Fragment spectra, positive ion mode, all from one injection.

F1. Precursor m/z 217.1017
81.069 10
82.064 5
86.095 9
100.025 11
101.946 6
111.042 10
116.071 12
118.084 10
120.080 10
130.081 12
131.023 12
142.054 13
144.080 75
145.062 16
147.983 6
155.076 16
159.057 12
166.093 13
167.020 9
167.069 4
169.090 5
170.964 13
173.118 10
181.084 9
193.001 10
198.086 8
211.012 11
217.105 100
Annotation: Fragments with one fitting formula: 116.071 C5H10NO2+. No formula scored well. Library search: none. Eluted at 1.2 min.

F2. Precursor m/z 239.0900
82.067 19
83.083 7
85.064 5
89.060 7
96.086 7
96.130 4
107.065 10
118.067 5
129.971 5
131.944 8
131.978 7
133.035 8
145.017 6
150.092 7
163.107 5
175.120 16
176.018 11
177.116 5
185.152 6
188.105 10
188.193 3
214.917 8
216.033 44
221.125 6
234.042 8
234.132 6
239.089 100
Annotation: Fragments with one fitting formula: 89.060 C4H9O2+. Commonly read as 89.060 (polyethylene glycol unit), though other structures fit. No formula scored well. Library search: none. Eluted at 1.5 min.

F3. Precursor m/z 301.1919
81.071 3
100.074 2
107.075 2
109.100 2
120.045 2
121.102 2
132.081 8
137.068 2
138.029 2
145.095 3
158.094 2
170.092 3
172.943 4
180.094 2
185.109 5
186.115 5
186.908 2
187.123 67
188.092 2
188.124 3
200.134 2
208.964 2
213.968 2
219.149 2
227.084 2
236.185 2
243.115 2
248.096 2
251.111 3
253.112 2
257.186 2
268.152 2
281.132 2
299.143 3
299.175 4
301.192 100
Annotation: Ion formula probably C18H25N2O2+. Estimated probability 0.77. Eluted at 2.9 min.
Annotated peaks: 301.192 precursor; 187.123 C12H15N2+ loss of C6H10O2; 185.109 C12H13N2+ loss of C6H12O2; 132.081 C9H10N+ loss of C9H15NO2; 81.071 C6H9+
Structure candidates for C18H25N2O2 [M]+, most likely first: Cc1cc(C)c(-n2cc[n+](C(CC(C)C)C(=O)O)c2)c(C)c1 0.10; not listed 0.90

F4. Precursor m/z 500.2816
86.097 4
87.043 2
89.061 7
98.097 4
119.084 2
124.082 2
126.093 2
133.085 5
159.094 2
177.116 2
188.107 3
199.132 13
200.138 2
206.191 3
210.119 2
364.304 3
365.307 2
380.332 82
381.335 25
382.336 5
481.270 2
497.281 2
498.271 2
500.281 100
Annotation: Ion formula probably C27H43NNaO4S+. Estimated probability 0.64. Eluted at 2.9 min.
Annotated peaks: 500.281 precursor; 380.332 C25H43NNa+ loss of C2O4S; 199.132 C9H20NaO3+; 98.097 C6H12N+; 86.097 C5H12N+
Structure candidates for C27H43NO4S [M+Na]+, most likely first: CC1CCC2C(C)C3C(CC4C5CC=C6CC(OS(=O)(=O)O)CCC6(C)C5CCC43C)N2C1 (in silico) 0.12; not listed 0.88

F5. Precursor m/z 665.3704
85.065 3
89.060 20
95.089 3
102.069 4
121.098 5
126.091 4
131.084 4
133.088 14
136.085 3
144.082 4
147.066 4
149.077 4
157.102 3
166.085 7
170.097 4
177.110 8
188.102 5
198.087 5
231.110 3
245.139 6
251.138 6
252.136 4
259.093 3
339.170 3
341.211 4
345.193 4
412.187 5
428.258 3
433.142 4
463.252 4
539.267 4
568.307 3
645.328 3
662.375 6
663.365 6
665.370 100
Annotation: Fragments with one fitting formula: 170.097 C12H12N+, 157.102 C12H13+, 144.082 C10H10N+, 89.060 C4H9O2+, 85.065 C5H9O+. Commonly read as 89.060 (polyethylene glycol unit), though other structures fit. No formula scored well. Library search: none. Eluted at 3.0 min.

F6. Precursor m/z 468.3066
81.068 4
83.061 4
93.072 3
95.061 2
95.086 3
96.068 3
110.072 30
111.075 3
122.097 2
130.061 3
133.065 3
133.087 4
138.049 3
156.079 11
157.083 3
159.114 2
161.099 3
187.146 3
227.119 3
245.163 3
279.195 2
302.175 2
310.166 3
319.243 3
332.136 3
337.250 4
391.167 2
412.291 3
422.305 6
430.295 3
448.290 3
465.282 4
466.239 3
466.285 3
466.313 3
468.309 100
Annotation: Likely formula C24H41N3O6 ([M+H]+, ion C24H42N3O6+). Estimated probability 0.74. Eluted at 3.1 min.
Annotated peaks: 468.309 precursor; 422.305 C23H40N3O4+ loss of CH2O2; 337.250 C19H33N2O3+ loss of C5H9NO3; 310.166 C16H24NO5+ loss of C8H18N2O; 227.119 C14H15N2O+; 159.114 C7H15N2O2+; 133.065 C9H9O+; 130.061 C4H8N3O2+; 122.097 C8H12N+; 110.072 C5H8N3+; 95.086 C7H11+; 95.061 C5H7N2+; 83.061 C4H7N2+
Structure candidates for C24H41N3O6 [M+H]+, most likely first: CCCCCCCCC1OOC(CCCCCCCC(=O)NC(Cc2cnc[nH]2)C(=O)O)O1 (in silico) 0.11; not listed 0.89

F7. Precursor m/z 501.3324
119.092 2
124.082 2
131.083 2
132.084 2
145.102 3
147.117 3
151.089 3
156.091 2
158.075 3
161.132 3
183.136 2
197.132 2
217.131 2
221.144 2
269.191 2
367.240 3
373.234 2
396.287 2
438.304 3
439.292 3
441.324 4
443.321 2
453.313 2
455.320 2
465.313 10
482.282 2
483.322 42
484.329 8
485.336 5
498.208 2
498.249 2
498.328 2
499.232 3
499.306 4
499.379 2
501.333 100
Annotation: Ion formula probably C29H45N2O5+. Estimated probability 0.80. Eluted at 3.2 min.
Annotated peaks: 501.333 precursor; 484.329 C29H44N2O4+•; 483.322 C29H43N2O4+ loss of H2O; 465.313 C29H41N2O3+ loss of 2 H2O; 453.313 C28H41N2O3+ loss of CH4O2; 438.304 C28H40NO3+ loss of CH5NO2; 367.240 C23H31N2O2+ loss of C6H14O3; 269.191 C19H25O+; 147.117 C11H15+; 145.102 C11H13+

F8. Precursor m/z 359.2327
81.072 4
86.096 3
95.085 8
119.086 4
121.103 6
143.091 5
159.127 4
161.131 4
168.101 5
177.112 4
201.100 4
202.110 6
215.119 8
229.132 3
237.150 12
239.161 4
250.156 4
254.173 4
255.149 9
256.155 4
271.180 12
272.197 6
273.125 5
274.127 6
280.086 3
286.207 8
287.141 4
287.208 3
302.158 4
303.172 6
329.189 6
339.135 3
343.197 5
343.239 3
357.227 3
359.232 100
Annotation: Fragments with one fitting formula: 119.086 C9H11+. Ranked ion formulas (unconfirmed): C21H31N2O3+ (47% of fragment height). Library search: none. Eluted at 3.2 min.

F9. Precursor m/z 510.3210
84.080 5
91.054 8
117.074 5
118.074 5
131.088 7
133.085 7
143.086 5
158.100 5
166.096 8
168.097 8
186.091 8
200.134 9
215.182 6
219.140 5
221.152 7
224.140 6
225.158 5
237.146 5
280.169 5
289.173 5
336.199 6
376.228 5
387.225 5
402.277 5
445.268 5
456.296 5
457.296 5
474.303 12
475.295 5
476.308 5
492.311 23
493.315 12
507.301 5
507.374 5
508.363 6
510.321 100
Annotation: Ion formula probably C31H44NO5+. Eluted at 3.3 min.

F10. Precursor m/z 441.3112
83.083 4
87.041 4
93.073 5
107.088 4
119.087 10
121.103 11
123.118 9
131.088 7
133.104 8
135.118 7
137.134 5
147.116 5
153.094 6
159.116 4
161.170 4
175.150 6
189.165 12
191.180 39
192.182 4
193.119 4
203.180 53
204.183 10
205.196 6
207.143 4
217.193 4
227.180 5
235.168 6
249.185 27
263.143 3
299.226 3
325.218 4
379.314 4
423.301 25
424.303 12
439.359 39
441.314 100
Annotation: Ion formula probably C27H41N2O3+. Estimated probability 0.78. Eluted at 3.6 min.
Annotated peaks: 441.314 precursor; 423.301 C27H39N2O2+ loss of H2O; 379.314 C26H39N2+ loss of CH2O3; 325.218 C22H29O2+ loss of C5H12N2O; 249.185 C16H25O2+ loss of C11H16N2O; 227.180 C17H23+; 205.196 C15H25+; 203.180 C15H23+; 191.180 C14H23+; 189.165 C14H21+; 137.134 C10H17+; 135.118 C10H15+; 123.118 C9H15+; 119.087 C9H11+

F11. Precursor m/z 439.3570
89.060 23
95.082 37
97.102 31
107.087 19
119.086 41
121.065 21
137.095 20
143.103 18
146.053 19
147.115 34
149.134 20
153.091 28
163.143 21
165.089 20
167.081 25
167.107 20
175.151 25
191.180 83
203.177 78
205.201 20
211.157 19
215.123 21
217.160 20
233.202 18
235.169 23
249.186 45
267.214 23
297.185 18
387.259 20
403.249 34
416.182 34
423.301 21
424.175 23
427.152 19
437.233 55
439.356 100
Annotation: Ion formula C30H47O2+; adduct and structure open. Eluted at 3.6 min.

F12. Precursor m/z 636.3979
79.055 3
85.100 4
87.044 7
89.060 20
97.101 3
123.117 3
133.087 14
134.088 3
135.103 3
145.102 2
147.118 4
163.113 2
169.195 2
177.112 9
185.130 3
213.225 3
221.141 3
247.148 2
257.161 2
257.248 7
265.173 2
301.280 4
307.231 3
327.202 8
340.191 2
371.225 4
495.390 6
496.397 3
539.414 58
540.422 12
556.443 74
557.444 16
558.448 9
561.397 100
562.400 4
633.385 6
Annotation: Losses from the precursor: SO3 to 556.443. Fragments with one fitting formula: 133.087 C6H13O3+, 89.060 C4H9O2+, 87.044 C4H7O2+. Commonly read as 89.060 (polyethylene glycol unit), though other structures fit. No formula scored well. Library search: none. Eluted at 3.8 min.

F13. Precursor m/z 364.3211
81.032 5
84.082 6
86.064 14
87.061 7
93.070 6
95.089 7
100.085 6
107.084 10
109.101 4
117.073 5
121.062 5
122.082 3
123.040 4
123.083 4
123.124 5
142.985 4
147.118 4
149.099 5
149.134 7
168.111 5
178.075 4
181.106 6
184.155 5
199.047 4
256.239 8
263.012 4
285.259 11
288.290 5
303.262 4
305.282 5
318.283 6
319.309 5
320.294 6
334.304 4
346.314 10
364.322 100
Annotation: Ion formula probably C23H42NO2+. Eluted at 5.6 min.

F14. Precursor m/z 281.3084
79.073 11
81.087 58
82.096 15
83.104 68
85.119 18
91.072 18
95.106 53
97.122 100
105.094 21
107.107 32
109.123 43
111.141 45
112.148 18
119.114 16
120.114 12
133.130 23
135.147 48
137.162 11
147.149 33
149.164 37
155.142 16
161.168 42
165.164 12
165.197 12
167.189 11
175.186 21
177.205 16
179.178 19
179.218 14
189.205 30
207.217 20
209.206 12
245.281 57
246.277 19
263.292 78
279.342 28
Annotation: No formula scored well. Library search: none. Eluted at 6.2 min.

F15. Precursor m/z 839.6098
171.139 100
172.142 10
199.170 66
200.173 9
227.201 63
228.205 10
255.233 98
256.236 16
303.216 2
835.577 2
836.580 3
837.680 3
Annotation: Ion formula probably C44H87O14+. Another ion of the same compound would help confirm this. Estimated probability 0.70. Eluted at 6.9 min.
Annotated peaks: 255.233 C16H31O2+; 227.201 C14H27O2+; 199.170 C12H23O2+; 171.139 C10H19O2+

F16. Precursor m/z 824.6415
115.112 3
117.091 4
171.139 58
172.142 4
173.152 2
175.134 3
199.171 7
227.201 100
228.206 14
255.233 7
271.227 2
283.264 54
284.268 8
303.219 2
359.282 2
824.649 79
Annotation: Likely formula C44H86O12 ([M+NH4]+, ion C44H90NO12+). Estimated probability 0.78. Eluted at 7.5 min.
Annotated peaks: 824.649 precursor; 283.264 C18H35O2+; 255.233 C16H31O2+; 227.201 C14H27O2+; 199.171 C12H23O2+; 171.139 C10H19O2+
Structure candidates for C44H86O12 [M+NH4]+, most likely first: CCCCCCCCCCCCCC(=O)OCCOCCOCCOCCOCCOCCOCCOCCOCCOC(=O)CCCCCCCCCCC (in silico) 0.19; not listed 0.81

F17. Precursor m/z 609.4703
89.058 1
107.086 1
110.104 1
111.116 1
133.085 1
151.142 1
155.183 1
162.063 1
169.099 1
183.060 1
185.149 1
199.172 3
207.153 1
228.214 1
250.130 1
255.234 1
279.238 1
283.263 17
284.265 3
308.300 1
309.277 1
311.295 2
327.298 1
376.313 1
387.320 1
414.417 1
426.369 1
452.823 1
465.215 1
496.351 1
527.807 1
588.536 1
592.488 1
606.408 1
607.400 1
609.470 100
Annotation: Likely formula C34H66O7 ([M+Na]+, ion C34H66NaO7+). Another ion of the same compound would help confirm this. Estimated probability 0.83. Eluted at 8.7 min.
Annotated peaks: 609.470 precursor; 311.295 C20H39O2+; 309.277 C18H38NaO2+; 283.263 C18H35O2+; 255.234 C16H31O2+; 107.086 C8H11+

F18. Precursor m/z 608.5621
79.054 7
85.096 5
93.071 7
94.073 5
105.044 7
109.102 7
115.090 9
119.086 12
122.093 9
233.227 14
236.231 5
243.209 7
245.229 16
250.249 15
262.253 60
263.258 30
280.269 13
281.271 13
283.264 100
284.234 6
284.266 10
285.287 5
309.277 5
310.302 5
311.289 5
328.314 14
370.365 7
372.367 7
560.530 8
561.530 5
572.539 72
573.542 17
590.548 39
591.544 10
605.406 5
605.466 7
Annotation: A weak lead: Cer 38:2;O3, C38H73NO4, [M+H]+. Eluted at 9.4 min.

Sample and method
Organism or sample type: Homo sapiens
MS platform: maXis
Study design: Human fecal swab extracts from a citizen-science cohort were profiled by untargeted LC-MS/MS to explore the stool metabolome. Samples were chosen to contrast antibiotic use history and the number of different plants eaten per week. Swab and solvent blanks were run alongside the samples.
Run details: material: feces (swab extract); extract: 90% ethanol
Study: AMG 500 09202016
Keywords: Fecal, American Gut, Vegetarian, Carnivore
